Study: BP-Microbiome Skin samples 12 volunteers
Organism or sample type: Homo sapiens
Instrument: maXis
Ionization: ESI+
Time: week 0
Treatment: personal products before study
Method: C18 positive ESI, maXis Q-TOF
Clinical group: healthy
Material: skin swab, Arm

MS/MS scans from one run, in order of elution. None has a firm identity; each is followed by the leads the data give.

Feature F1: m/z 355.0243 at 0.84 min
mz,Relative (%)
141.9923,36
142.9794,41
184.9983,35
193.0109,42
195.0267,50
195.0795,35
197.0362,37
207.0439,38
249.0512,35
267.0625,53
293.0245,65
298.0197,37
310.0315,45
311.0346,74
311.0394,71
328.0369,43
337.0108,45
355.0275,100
Neutral losses: CO2 to 311.0346.

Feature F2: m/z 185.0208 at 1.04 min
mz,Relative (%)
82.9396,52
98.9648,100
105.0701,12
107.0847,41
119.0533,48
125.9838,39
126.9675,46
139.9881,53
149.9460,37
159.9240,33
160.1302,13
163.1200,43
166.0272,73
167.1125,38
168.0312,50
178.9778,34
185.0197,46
Best ion formula, uncertain: C6H10KO4+. Another ion of the same compound would help confirm this. Some main peaks are unassigned, so the spectrum may be mixed.

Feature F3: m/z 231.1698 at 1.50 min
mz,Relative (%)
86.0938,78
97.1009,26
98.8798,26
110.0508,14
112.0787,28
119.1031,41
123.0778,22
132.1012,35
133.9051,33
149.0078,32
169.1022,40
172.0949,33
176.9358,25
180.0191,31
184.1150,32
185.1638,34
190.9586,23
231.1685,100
Best ion formula, uncertain: C11H23N2O3+. Some main peaks are unassigned, so the spectrum may be mixed.

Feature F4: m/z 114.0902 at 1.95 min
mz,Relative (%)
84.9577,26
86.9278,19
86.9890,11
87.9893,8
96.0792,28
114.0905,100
Best ion formula, uncertain: C6H12NO+. A better scan would help confirm this.

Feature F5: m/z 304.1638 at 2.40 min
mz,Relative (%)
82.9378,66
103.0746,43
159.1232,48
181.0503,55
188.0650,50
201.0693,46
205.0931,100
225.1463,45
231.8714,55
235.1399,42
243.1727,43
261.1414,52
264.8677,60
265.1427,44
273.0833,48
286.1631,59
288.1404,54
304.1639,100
Best ion formula, uncertain: C16H22N3O3+. A better scan would help confirm this. Some main peaks are unassigned, so the spectrum may be mixed.

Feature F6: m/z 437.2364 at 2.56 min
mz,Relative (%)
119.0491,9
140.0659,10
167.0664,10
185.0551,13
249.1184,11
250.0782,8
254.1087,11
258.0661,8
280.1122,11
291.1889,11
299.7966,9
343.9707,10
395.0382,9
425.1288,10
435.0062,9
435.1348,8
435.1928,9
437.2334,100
Ion formula C18H38NaO10+; adduct and structure open. Another ion of the same compound would help confirm this.

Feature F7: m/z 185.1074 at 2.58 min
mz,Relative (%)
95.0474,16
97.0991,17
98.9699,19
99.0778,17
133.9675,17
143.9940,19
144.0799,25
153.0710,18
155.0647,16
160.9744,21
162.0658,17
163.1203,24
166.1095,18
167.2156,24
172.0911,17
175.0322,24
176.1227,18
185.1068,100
Best ion formula, uncertain: C12H13N2+. Some main peaks are unassigned, so the spectrum may be mixed.

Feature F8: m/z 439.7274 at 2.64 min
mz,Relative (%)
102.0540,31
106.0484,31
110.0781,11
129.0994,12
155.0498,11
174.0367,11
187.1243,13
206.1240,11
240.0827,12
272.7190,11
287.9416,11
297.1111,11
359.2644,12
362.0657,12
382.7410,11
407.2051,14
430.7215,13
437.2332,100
Low-mass fragments fit 106.0484 C3H8NO3+, 102.0540 C4H8NO2+.
